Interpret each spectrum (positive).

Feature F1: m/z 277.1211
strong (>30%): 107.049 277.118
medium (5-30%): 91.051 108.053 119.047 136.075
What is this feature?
Tentatively cyclo(3-Hydroxy-Pro-Tyr), O=C1NC(Cc2ccc(O)cc2)C(=O)N2CC(O)CC12 or a related isomer (C14H16N2O4, [M+H]+). RT = 4.4 min.
Possible structures for C14H16N2O4 [M+H]+ (probability): cyclo(3-Hydroxy-Pro-Tyr), O=C1NC(Cc2ccc(O)cc2)C(=O)N2CC(O)CC12, p=43%; none of these, p=57%
Fragment ions: 91.051 C2H7N2O2+ (C12H10O2 lost); 107.049 C7H7O+ (C7H10N2O3 lost); 119.047 C8H7O+ (C6H10N2O3 lost); 136.075 C8H10NO+ (C6H7NO3 lost); 277.118 C14H17N2O4+ precursor

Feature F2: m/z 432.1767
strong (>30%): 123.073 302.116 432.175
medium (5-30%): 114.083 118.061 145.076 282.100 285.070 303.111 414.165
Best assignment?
Mass differences fit H2O to 414.165. RT = 4.8 min

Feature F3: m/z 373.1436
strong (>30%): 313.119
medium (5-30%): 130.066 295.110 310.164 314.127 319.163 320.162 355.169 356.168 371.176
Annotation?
Mass differences fit C2H4O2 to 313.119. Candidate ion formulas, none certain: C19H22ClN4O2+, score 0.24. RT = 7.4 min

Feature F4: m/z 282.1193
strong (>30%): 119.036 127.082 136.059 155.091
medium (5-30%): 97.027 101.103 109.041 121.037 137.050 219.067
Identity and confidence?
Tentative composition C11H16N5O4+. RT = 2.9 min.
Fragment ions: 97.027 C5H5O2+ (C6H11N5O2 lost); 109.041 C5H5N2O+ (C6H11N3O3 lost); 119.036 C5H3N4+ (C6H13NO4 lost); 155.091 C6H11N4O+ (C5H5NO3 lost)

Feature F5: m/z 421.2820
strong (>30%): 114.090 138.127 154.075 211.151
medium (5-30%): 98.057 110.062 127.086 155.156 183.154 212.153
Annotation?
Tentative composition C22H37N4O4+. RT = 7.8 min.
Possible structures for C11H18N2O2 [2M+H]+ (probability): Cyclo(proline-leucine), CC(C)CC1NC(=O)C2CCCN2C1=O, p=30%; none of these, p=70%
Fragment ions: 114.090 C6H12NO+; 127.086 C6H11N2O+; 138.127 C9H16N+

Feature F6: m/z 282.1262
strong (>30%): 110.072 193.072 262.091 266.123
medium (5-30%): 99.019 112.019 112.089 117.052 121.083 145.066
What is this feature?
Tentative composition C16H16N3O2+. This ion alone may not settle the call. Some main peaks are unassigned, so the spectrum may be mixed. RT = 7.5 min

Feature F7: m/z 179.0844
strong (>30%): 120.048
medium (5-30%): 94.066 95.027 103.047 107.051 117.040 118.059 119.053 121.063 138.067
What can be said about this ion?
Candidate ion formulas, none certain: C6H15N2O2S+, score 0.14. RT = 4.3 min

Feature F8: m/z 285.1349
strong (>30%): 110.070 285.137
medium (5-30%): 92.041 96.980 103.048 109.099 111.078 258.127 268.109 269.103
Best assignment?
Mass differences fit NH3 to 268.109. By mass alone: 103.048 C3H7N2O2+. Candidate ion formulas, none certain: C14H22ClN2O2+, score 0.33; C12H21N4O2S+, score 0.10. RT = 4.5 min

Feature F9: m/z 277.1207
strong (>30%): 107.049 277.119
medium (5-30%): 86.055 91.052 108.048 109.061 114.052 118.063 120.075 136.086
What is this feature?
Tentatively cyclo(3-Hydroxy-Pro-Tyr), O=C1NC(Cc2ccc(O)cc2)C(=O)N2CC(O)CC12 or a related isomer (C14H16N2O4, [M+H]+). A better scan would help confirm this. RT = 4.3 min.
Possible structures for C14H16N2O4 [M+H]+ (probability): cyclo(3-Hydroxy-Pro-Tyr), O=C1NC(Cc2ccc(O)cc2)C(=O)N2CC(O)CC12, p=39%; none of these, p=61%
Fragment ions: 91.052 C7H7+ (C7H10N2O4 lost); 107.049 C7H7O+ (C7H10N2O3 lost); 109.061 C2H9N2O3+ (C12H8O lost); 118.063 C8H8N+ (C6H9NO4 lost); 277.119 C14H17N2O4+ precursor

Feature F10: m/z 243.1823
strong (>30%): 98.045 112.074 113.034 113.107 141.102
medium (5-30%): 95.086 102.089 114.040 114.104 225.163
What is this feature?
By mass alone: 113.107 C6H13N2+, 95.086 C7H11+. Candidate ion formulas, none certain: C11H23N4O2+, score 0.22. RT = 7.8 min

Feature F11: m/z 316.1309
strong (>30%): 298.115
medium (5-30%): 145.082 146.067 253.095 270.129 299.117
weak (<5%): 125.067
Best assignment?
Ion C16H18N3O4+, likely [M+H]+ of C16H17N3O4; structure open. A better scan would help confirm this. RT = 6.6 min.
Possible structures for C16H17N3O4 [M+H]+ (probability): Asperochramide D, O=C1NC(CC2(O)C(=O)Nc3ccccc32)C(=O)N2CCCC12, p=15%; O=C1C2CCCN2C(=O)C2(O)CC3(O)c4ccccc4NC3N12 (in silico), p=3%; none of these, p=82%
Fragment ions: 253.095 C15H13N2O2+ (CH5NO2 lost); 298.115 C16H16N3O3+ (H2O lost)

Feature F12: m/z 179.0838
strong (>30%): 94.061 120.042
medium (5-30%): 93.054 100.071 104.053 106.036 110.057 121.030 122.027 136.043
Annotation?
Mass differences fit C2H5NO2 to 104.053. RT = 4.5 min

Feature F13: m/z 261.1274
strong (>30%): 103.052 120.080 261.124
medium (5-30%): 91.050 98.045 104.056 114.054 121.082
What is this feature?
Tentative composition C14H17N2O3+. RT = 7.3 min.
Fragment ions: 91.050 C2H7N2O2+ (C12H10O lost); 103.052 C8H7+ (C6H10N2O3 lost); 114.054 C5H8NO2+ (C9H9NO lost); 120.080 C8H10N+ (C6H7NO3 lost); 261.124 C14H17N2O3+ precursor

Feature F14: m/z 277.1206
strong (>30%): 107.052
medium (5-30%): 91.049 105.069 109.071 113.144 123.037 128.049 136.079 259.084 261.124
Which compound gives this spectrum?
Tentative composition C14H17N2O4+. A better scan would help confirm this. Some main peaks are unassigned, so the spectrum may be mixed. RT = 4.1 min

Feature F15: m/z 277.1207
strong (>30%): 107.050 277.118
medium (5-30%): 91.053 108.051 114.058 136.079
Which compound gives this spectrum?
Tentatively cyclo(3-Hydroxy-Pro-Tyr), O=C1NC(Cc2ccc(O)cc2)C(=O)N2CC(O)CC12 or a related isomer (C14H16N2O4, [M+H]+). RT = 4.4 min.
Possible structures for C14H16N2O4 [M+H]+ (probability): cyclo(3-Hydroxy-Pro-Tyr), O=C1NC(Cc2ccc(O)cc2)C(=O)N2CC(O)CC12, p=43%; none of these, p=57%
Fragment ions: 91.053 C7H7+ (C7H10N2O4 lost); 107.050 C7H7O+ (C7H10N2O3 lost); 277.118 C14H17N2O4+ precursor

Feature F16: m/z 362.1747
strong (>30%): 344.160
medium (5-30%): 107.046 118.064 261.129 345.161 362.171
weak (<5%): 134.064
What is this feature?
Mass differences fit H2O to 344.160. Candidate ion formulas, none certain: C15H28N3O5S+, score 0.29. RT = 5.4 min

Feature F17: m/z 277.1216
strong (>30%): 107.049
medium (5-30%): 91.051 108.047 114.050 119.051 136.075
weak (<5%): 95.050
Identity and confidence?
Tentative composition C14H17N2O4+. RT = 4.5 min.
Fragment ions: 91.051 C2H7N2O2+ (C12H10O2 lost); 95.050 C6H7O+ (C8H10N2O3 lost); 107.049 C7H7O+ (C7H10N2O3 lost); 136.075 C8H10NO+ (C6H7NO3 lost)

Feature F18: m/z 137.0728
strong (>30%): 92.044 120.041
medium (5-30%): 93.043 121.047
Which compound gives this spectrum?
Composition C7H9N2O+; not identified further. Some main peaks are unassigned, so the spectrum may be mixed. RT = 4.3 min

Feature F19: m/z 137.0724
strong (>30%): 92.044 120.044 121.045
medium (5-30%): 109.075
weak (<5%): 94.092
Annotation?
Tentative composition C7H9N2O+. RT = 4.4 min.
Fragment ions: 109.075 C6H9N2+ (CO lost); 120.044 C7H6NO+ (NH3 lost)

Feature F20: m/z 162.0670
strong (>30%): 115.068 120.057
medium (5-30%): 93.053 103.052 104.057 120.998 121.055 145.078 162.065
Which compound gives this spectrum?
Mass differences fit C2H2O to 120.057. RT = 4.4 min

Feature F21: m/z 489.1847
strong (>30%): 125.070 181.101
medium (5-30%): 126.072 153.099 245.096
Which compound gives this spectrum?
Tentative composition C20H33N4O6S2+. RT = 3.7 min.
Possible structures for C10H16N2O3S [2M+H]+ (probability): Cyclo(L-Pro-OMet), C[S+]([O-])CCC1NC(=O)C2CCCN2C1=O, p=30%; none of these, p=70%
Fragment ions: 125.070 C6H9N2O+

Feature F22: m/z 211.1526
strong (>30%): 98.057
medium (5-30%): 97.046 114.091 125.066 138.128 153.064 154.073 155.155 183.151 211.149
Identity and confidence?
No annotation. RT = 7.8 min

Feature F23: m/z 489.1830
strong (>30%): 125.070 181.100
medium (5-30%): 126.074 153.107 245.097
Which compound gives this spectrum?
Tentative composition C20H33N4O6S2+. RT = 3.7 min.
Possible structures for C10H16N2O3S [2M+H]+ (probability): Cyclo(L-Pro-OMet), C[S+]([O-])CCC1NC(=O)C2CCCN2C1=O, p=30%; none of these, p=70%
Fragment ions: 125.070 C6H9N2O+

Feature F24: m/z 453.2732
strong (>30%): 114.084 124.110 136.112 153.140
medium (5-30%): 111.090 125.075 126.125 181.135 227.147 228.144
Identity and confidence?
By mass alone: 153.140 C9H17N2+, 136.112 C9H14N+. RT = 6.4 min

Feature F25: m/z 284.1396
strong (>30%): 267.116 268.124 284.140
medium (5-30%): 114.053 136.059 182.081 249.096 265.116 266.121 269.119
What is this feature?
Composition C16H18N3O2+; not identified further. A better scan would help confirm this. RT = 6.5 min

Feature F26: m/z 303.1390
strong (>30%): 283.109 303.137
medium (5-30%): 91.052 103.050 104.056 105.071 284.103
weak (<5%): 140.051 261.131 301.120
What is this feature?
Candidate ion formulas, none certain: C13H23N2O4S+, score 0.13. RT = 7.1 min

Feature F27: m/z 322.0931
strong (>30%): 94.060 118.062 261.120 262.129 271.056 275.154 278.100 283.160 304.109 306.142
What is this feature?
Mass differences fit CO2 to 278.100. RT = 5.5 min

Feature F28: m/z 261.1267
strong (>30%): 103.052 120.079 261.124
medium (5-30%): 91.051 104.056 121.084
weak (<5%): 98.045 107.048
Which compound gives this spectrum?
Tentative composition C14H17N2O3+. RT = 6.8 min.
Fragment ions: 91.051 C2H7N2O2+ (C12H10O lost); 103.052 C8H7+ (C6H10N2O3 lost); 107.048 C7H7O+ (C7H10N2O2 lost); 120.079 C8H10N+ (C6H7NO3 lost); 261.124 C14H17N2O3+ precursor

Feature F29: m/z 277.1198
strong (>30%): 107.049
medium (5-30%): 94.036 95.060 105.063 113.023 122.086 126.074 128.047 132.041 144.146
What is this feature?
Tentatively cyclo(3-Hydroxy-Pro-Tyr), O=C1NC(Cc2ccc(O)cc2)C(=O)N2CC(O)CC12 or a related isomer (C14H16N2O4, [M+H]+). Likely class: Carboxylic acids and derivatives. A better scan would help confirm this. RT = 4.2 min.
Possible structures for C14H16N2O4 [M+H]+ (probability): cyclo(3-Hydroxy-Pro-Tyr), O=C1NC(Cc2ccc(O)cc2)C(=O)N2CC(O)CC12, p=39%; none of these, p=61%
Fragment ions: 95.060 C5H7N2+ (C9H10O4 lost); 107.049 C7H7O+ (C7H10N2O3 lost); 113.023 C5H5O3+ (C9H12N2O lost)

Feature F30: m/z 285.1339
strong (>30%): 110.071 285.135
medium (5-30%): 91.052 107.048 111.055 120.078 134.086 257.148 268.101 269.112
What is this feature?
Tentative composition C15H17N4O2+. A better scan would help confirm this. RT = 4.3 min

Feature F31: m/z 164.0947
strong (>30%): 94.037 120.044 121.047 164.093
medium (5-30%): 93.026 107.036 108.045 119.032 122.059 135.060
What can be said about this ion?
Tentative composition C7H10N5+. This spectrum alone may not be enough to confirm it. Some main peaks are unassigned, so the spectrum may be mixed. RT = 2.0 min

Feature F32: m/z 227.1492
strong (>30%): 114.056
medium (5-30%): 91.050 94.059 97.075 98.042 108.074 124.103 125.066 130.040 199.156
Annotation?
By mass alone: 114.056 C5H8NO2+. RT = 6.2 min

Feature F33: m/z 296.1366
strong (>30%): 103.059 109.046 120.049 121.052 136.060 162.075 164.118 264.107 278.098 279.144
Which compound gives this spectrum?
Mass differences fit CH4O to 264.107. RT = 4.7 min

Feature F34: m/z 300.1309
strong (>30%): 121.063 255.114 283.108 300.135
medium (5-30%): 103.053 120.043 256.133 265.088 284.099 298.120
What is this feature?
Ion C16H18N3O3+, likely [M+H]+ of C16H17N3O3; structure open. A better scan would help confirm this. RT = 6.3 min.
Fragment ions: 103.053 C8H7+ (C8H11N3O3 lost); 120.043 C7H6NO+ (C9H12N2O2 lost); 121.063 C8H9O+ (C8H9N3O2 lost); 255.114 C15H15N2O2+ (CH3NO lost); 283.108 C16H15N2O3+ (NH3 lost); 284.099 C15H14N3O3+ (CH4 lost); 300.135 C16H18N3O3+ precursor

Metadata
Organism or sample type: Bacteria (unidentified marine isolate)
MS platform: micrOTOF-Q II
Extract: ethyl acetate
Material: bacterial culture extract
Insecticidal activity class: B
Method: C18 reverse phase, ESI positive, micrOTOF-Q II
Medium: A1 liquid medium
Study: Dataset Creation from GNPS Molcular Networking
